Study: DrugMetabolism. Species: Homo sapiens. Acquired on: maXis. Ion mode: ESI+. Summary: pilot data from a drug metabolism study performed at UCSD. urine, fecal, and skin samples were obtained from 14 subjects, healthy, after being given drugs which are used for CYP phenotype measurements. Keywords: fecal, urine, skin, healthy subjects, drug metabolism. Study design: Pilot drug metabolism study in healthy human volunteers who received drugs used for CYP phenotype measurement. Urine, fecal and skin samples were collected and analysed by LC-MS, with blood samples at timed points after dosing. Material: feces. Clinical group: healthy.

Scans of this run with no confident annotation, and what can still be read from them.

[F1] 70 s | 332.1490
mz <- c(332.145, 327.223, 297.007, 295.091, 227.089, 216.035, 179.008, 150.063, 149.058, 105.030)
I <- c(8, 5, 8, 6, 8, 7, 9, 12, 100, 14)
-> Ion formula probably C18H22NO5+. This scan alone may not settle the call.
Fragment ions: 149.058 C9H9O2+; 227.089 C11H15O5+; 332.145 C18H22NO5+ precursor

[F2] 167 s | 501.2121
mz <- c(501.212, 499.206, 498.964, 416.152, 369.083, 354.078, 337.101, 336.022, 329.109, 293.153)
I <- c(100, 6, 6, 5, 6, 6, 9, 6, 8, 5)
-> The ion is C25H34NaO9+. This ion alone may not settle the call.

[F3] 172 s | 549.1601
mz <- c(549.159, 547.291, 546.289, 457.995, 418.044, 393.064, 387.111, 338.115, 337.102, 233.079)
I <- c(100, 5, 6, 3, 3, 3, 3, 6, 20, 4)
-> Ion formula probably C24H30NaO13+. This ion alone may not settle the call.
Fragment ions: 337.102 C18H18NaO5+; 549.159 C24H30NaO13+ precursor
